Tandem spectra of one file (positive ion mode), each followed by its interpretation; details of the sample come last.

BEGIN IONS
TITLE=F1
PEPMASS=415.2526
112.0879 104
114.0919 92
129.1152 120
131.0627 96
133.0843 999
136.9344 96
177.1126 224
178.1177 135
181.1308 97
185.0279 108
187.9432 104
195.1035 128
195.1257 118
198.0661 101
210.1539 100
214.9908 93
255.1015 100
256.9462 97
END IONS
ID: [M+H]+ of C18H38O10; best candidate, uncertain: Nonaethylene glycol, OCCOCCOCCOCCOCCOCCOCCOCCOCCO. This scan alone may not settle the call. Confidence 0.59. Retention time: 2.5 min.
Assigned peaks: 133.0843 C6H13O3+; 177.1126 C8H17O4+; 185.0279 C4H9O8+
Candidates for C18H38O10 [M+H]+, with the chance of each: Nonaethylene glycol, OCCOCCOCCOCCOCCOCCOCCOCCOCCO: 59%; none of these: 41%

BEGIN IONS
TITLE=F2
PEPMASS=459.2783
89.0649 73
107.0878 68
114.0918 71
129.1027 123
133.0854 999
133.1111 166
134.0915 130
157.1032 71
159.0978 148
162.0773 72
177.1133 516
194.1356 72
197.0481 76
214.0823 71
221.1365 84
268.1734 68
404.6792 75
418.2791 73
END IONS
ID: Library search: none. Formula: undetermined. By mass alone: 129.1027 C6H13N2O+, 114.0918 C6H12NO+. Retention time: 2.6 min.

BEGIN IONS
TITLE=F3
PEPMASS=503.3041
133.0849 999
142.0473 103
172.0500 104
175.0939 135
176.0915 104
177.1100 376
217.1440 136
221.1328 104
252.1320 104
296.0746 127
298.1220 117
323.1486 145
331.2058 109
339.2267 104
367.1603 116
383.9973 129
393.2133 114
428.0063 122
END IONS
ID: Ion formula probably C22H47O12+. Another ion of the same compound would help confirm this. Much of the strong signal is not assigned to this ion. Retention time: 2.6 min.

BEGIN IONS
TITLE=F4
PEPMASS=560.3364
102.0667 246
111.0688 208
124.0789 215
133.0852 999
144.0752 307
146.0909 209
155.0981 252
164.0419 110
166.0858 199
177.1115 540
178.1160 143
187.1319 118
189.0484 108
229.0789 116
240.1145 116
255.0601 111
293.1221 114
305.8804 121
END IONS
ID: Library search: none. Formula: undetermined. By mass alone: 146.0909 C5H12N3O2+, 144.0752 C5H10N3O2+. Retention time: 2.9 min.

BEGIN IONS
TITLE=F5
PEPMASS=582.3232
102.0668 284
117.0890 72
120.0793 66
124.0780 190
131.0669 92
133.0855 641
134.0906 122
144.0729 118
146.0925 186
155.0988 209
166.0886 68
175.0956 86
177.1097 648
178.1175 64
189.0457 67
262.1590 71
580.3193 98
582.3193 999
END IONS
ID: Ion formula probably C24H53ClNO12+. Retention time: 2.9 min.

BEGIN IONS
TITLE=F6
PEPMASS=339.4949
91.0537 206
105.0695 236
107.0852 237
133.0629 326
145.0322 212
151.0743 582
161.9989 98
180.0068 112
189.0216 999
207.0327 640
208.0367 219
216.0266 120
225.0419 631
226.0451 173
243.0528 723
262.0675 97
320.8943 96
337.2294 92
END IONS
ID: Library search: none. Formula: undetermined. By mass alone: 107.0852 C8H11+, 105.0695 C8H9+, 91.0537 C7H7+. Commonly read as 91.0537 (benzyl or tropylium), though other structures fit. Retention time: 3.5 min.

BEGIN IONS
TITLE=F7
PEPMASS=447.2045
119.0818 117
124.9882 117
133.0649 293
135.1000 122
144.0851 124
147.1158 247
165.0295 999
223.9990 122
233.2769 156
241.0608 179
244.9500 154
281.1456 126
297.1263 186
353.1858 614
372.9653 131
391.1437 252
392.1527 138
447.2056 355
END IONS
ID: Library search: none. Formula: undetermined. Losses from the precursor: C4H8 to 391.1437. By mass alone: 135.1000 C6H15O3+. Retention time: 5.4 min.

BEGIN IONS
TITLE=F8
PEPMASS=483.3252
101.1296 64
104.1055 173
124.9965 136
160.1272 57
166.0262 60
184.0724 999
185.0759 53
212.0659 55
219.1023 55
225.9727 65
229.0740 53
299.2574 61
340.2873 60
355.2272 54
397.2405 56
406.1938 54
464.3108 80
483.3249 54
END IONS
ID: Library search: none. Formula: undetermined. By mass alone: 104.1055 C5H14NO+. Commonly read as 104.1055 (choline), though other structures fit. Retention time: 5.5 min.

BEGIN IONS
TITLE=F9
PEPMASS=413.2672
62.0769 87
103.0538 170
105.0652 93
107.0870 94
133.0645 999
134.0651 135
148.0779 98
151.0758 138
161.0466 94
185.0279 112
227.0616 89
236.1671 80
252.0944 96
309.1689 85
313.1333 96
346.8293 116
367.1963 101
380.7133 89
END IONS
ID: Ion formula probably C26H37O4+. Confidence 0.57. Retention time: 6.1 min.
Assigned peaks: 103.0538 C8H7+; 133.0645 C9H9O+; 151.0758 C9H11O2+

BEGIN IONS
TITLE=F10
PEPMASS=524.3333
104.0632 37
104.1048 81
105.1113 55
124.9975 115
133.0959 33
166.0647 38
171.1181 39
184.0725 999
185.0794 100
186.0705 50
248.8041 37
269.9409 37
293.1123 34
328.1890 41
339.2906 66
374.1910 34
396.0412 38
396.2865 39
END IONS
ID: A weak lead: PC 17:0, C25H50NO8P, [M+H]+. Confidence 0.64. Retention time: 6.4 min.
Assigned peaks: 184.0725 C5H15NO4P+; 185.0794 C9H13O4+; 328.1890 C13H31NO6P+

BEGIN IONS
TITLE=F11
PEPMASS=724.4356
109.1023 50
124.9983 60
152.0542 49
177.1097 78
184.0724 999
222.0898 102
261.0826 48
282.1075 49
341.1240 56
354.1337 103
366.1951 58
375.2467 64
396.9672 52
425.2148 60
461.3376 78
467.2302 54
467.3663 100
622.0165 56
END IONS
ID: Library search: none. Candidate ion formulas, none certain: C35H67NO12P+ 0.14. Retention time: 7.0 min.

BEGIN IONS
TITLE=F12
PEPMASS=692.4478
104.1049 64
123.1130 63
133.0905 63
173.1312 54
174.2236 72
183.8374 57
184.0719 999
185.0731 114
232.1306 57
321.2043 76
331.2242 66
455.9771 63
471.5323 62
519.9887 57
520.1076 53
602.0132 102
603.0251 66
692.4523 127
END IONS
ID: Ion formula probably C35H67NO10P+. Retention time: 7.1 min.
Assigned peaks: 173.1312 C13H17+; 184.0719 C5H15NO4P+; 321.2043 C19H29O4+; 331.2242 C21H31O3+; 692.4523 precursor

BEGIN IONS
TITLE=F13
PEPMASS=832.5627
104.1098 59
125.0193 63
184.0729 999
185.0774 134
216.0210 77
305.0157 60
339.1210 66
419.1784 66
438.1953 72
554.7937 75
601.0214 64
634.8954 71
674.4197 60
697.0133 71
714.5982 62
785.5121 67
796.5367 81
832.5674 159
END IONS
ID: Ion formula probably C44H83NO11P+. This scan alone may not settle the call. Confidence 0.82. Retention time: 7.2 min.
Assigned peaks: 184.0729 C5H15NO4P+; 832.5674 precursor
Candidates for C44H82NO11P [M+H]+, with the chance of each: p-isopgf2-pc, CCCCCCCCCCCCCCCC(=O)OCC(COP(=O)([O-])OCC[N+](C)(C)C)OC(=O)CCCC=CCC1C(O)CC(O)C1C=CC(O)CCCCC: 16%; CCCCCCCCCCCCCCCCOCC(COP(=O)([O-])OCC[N+](C)(C)C)OC(=O)CCCC=CCC1C2CC(OO2)C1C=CC(CCCCC)OO: 3%; CCC=CCC(O)C=CC1OC(O)CC(O)C1CC=CCCCC(=O)OC(COCCCCCCCCCCCCCCCC)COP(=O)([O-])OCC[N+](C)(C)C: 3%; none of these: 78%

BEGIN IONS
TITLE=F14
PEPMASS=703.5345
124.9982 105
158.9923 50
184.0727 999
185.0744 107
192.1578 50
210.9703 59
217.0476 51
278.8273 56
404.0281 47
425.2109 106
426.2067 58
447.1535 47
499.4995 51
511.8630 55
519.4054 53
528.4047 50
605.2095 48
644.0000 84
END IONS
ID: A weak lead: PC O-30:3, C38H72NO7P, [M+NH4]+. Confidence 0.56. Retention time: 8.0 min.
Assigned peaks: 184.0727 C5H15NO4P+; 192.1578 C9H22NO3+

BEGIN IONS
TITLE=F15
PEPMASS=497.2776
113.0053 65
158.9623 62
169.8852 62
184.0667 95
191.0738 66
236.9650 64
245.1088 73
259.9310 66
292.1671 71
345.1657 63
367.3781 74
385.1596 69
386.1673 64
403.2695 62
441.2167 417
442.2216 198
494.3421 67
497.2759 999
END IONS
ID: Ion formula probably C28H43NaO4P+. Another ion of the same compound would help confirm this. Retention time: 8.3 min.

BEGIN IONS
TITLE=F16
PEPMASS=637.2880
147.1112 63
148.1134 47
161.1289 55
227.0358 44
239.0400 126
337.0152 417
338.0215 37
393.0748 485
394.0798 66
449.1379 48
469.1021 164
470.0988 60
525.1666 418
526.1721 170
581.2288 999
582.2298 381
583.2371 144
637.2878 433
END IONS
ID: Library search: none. Formula: undetermined. Losses from the precursor: C4H8 to 581.2288. By mass alone: 147.1112 C6H15N2O2+. Retention time: 9.6 min.

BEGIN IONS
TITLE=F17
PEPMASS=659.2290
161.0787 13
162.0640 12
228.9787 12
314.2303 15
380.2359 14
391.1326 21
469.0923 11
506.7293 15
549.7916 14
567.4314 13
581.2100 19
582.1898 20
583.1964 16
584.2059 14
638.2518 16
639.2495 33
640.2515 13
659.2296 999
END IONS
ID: Ion formula probably C31H40NaO14+. Retention time: 9.7 min.

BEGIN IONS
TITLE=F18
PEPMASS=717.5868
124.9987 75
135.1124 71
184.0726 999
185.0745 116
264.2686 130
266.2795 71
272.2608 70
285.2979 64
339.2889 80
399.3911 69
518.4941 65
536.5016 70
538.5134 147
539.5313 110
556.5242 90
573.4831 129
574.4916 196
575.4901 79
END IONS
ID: Likely formula C40H81N2O6P ([M+H]+, ion C40H82N2O6P+). Likely class: Sphingolipids. Confidence 0.83. Retention time: 11.4 min.
Assigned peaks: 135.1124 C5H15N2O2+; 184.0726 C5H15NO4P+; 264.2686 C18H34N+; 399.3911 C24H51N2O2+; 518.4941 C34H64NO2+; 536.5016 C34H66NO3+; 574.4916 C33H69NO4P+

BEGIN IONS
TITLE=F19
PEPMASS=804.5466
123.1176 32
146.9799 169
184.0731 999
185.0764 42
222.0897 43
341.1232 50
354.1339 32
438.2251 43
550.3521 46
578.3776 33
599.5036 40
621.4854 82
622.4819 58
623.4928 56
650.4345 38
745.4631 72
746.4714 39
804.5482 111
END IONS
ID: Probably PC 38:7, C46H78NO8P, as [M+H]+. Confidence 0.89. Retention time: 11.8 min.
Assigned peaks: 184.0731 C5H15NO4P+; 550.3521 C27H53NO8P+; 599.5036 C39H67O4+; 804.5482 precursor

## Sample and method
Organism or sample type: Homo sapiens
Acquired on: maXis
Preparation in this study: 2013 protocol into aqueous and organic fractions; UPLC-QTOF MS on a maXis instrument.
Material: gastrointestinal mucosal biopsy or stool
Method: organic extract, maXis
Study: Human dataset
Accession: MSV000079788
